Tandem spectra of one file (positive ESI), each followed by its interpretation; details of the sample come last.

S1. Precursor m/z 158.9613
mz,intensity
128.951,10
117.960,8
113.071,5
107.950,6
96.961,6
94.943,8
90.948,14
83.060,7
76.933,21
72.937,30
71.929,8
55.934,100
Likely inorganic or metal-containing ion. Confidence 0.80. RT = 280 s

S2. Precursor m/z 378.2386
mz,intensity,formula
279.169,6,C15H23N2O3+ (loss of C5H9NO)
274.129,5,
232.042,5,
213.161,9,
185.165,65,C10H21N2O+
166.086,5,C9H12NO2+
131.159,4,
120.081,17,C8H10N+
86.096,100,C5H12N+
72.081,73,C4H10N+
[M+H]+ of C20H31N3O4; a weak lead is Val-Ile-Phe, CCC(C)C(NC(=O)C(N)C(C)C)C(=O)NC(Cc1ccccc1)C(=O)O or something close to it. Class: Polypeptides. Confidence 0.52. RT = 282 s.
Structure candidates for C20H31N3O4 [M+H]+, most likely first: Val-Leu-Phe, CC(C)CC(NC(=O)C(N)C(C)C)C(=O)NC(Cc1ccccc1)C(=O)O: 19% | Val-Ile-Phe, CCC(C)C(NC(=O)C(N)C(C)C)C(=O)NC(Cc1ccccc1)C(=O)O: 8% | something else: 73%

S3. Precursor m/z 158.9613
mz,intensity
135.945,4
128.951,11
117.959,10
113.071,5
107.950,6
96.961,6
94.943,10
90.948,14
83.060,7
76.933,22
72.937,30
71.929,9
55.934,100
Likely inorganic or metal-containing ion. Confidence 0.80. RT = 284 s

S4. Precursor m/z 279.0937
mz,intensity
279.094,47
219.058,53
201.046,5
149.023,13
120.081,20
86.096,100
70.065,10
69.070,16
By mass alone: 120.081 C8H10N+, 86.096 C5H12N+, 70.065 C4H8N+, 69.070 C5H9+. No confident formula. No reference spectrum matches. RT = 284 s

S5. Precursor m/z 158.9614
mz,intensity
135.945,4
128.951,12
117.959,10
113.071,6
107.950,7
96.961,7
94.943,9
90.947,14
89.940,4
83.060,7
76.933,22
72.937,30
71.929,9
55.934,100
Likely inorganic or metal-containing ion. Confidence 0.80. RT = 287 s

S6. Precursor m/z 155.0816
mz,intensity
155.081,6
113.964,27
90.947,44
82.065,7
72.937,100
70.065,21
Ion formula probably C7H11N2O2+. Much of the strong signal is not assigned to this ion. RT = 288 s

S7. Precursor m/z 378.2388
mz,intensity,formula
219.150,42,C13H19N2O+
120.081,100,C8H10N+
72.081,37,C4H10N+
[M+H]+ of C20H31N3O4; a weak lead is Phe-Leu-Val, CC(C)CC(NC(=O)C(N)Cc1ccccc1)C(=O)NC(C(=O)O)C(C)C or something close to it. Confidence 0.53. RT = 290 s

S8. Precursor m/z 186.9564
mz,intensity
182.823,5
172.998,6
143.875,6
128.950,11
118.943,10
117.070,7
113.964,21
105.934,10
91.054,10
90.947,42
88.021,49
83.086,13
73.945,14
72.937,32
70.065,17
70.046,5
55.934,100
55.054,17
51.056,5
Likely inorganic or metal-containing ion. Confidence 0.80. RT = 292 s

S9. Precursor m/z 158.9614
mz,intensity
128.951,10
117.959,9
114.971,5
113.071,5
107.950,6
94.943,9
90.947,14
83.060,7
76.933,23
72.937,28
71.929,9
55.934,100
Likely inorganic or metal-containing ion. Confidence 0.80. RT = 293 s

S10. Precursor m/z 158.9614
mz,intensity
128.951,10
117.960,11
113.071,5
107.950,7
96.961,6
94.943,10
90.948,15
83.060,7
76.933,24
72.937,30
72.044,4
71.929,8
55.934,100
Likely inorganic or metal-containing ion. Confidence 0.80. RT = 299 s

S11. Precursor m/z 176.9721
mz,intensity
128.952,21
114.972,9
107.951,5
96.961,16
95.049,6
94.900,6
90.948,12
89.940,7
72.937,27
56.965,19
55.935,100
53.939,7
Likely inorganic or metal-containing ion. Confidence 0.80. RT = 301 s

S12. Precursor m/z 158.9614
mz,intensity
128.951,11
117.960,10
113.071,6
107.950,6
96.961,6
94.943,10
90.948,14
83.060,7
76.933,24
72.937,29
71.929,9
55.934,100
Likely inorganic or metal-containing ion. Confidence 0.80. RT = 303 s

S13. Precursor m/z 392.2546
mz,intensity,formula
233.165,39,C14H21N2O+
199.180,12,C11H23N2O+
150.026,5,
149.024,9,C8H5O3+
120.081,56,C8H10N+
86.096,100,C5H12N+
70.065,5,C4H8N+
[M+H]+ of C21H33N3O4; a weak lead is Leu-Leu-Phe, CC(C)CC(N)C(=O)NC(CC(C)C)C(=O)NC(Cc1ccccc1)C(=O)O or something close to it. Confidence 0.52. RT = 305 s.
Structure candidates for C21H33N3O4 [M+H]+, most likely first: Leu-Leu-Phe, CC(C)CC(N)C(=O)NC(CC(C)C)C(=O)NC(Cc1ccccc1)C(=O)O: 21% | Ile-Leu-Phe, CCC(C)C(N)C(=O)NC(CC(C)C)C(=O)NC(Cc1ccccc1)C(=O)O: 5% | Leu-Ile-Phe, CCC(C)C(NC(=O)C(N)CC(C)C)C(=O)NC(Cc1ccccc1)C(=O)O: 5% | Ile-Ile-Phe, CCC(C)C(N)C(=O)NC(C(=O)NC(Cc1ccccc1)C(=O)O)C(C)CC: 4% | something else: 65%

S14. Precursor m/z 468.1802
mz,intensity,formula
437.523,5,
303.102,16,C20H15O3+
285.091,7,
272.708,4,
268.102,4,
257.096,5,
216.069,100,C9H14NO3S+
198.058,5,C9H12NO2S+
170.064,17,C8H12NOS+
168.066,43,C8H10NO3+
131.016,6,C5H7O2S+
126.055,5,C6H8NO2+
122.060,21,C7H8NO+
120.081,12,C8H10N+
105.102,4,C4H13N2O+
104.052,5,C4H10NS+
89.059,6,C4H9O2+
88.869,4,
86.060,9,C4H8NO+
84.044,8,C4H6NO+
70.065,5,C4H8N+
Likely formula C21H29N3O7S ([M+H]+, ion C21H30N3O7S+). Class: Carboxylic acids and derivatives. This scan alone may not settle the call. Confidence 0.89. RT = 306 s.
Structure candidates for C21H29N3O7S [M+H]+, most likely first: CSCCC(NC(=O)CCC(NC(=O)C(Cc1ccccc1)NC(C)=O)C(=O)O)C(=O)O (in silico): 18% | something else: 82%

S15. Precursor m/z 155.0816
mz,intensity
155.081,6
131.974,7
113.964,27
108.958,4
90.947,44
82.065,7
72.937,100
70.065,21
Ion formula probably C7H11N2O2+. Much of the strong signal is not assigned to this ion. RT = 307 s

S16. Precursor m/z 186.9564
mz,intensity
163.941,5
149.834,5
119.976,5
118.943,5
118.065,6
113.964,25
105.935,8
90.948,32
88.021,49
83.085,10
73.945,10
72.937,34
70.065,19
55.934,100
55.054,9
Likely inorganic or metal-containing ion. Confidence 0.80. RT = 307 s

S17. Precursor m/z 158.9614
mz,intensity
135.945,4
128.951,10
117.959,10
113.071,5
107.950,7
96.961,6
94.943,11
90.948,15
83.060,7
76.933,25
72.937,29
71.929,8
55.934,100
Likely inorganic or metal-containing ion. Confidence 0.80. RT = 307 s

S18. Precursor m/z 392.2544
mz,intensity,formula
233.166,49,C14H21N2O+
222.191,7,
148.940,5,
120.081,100,C8H10N+
86.096,77,C5H12N+
70.065,5,C4H8N+
[M+H]+ of C21H33N3O4; a weak lead is Phe-Leu-Ile, CCC(C)C(NC(=O)C(CC(C)C)NC(=O)C(N)Cc1ccccc1)C(=O)O or something close to it. Class: Polypeptides. Confidence 0.52. RT = 310 s

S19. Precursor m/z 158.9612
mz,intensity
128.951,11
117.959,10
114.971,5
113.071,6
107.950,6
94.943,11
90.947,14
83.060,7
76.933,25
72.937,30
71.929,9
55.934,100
Likely inorganic or metal-containing ion. Confidence 0.80. RT = 311 s

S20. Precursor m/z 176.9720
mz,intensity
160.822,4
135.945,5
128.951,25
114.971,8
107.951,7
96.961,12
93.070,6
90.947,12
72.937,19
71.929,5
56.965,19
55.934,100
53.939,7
Likely inorganic or metal-containing ion. Confidence 0.80. RT = 311 s

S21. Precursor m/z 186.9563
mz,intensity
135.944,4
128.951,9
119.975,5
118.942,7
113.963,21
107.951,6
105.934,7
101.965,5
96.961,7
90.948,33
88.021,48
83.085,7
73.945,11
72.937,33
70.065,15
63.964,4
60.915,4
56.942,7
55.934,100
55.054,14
Likely inorganic or metal-containing ion. Confidence 0.80. RT = 313 s

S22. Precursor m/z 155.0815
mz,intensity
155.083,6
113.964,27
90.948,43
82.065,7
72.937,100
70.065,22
Ion formula probably C7H11N2O2+. Much of the strong signal is not assigned to this ion. RT = 315 s

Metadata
Organism or sample type: Amycolatopsis japonicum
Instrument: Orbitrap ID-X
Preparation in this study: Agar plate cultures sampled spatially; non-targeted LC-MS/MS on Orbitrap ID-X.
Genotype: EDDS gene deletion mutant
Setting: agar plate
Data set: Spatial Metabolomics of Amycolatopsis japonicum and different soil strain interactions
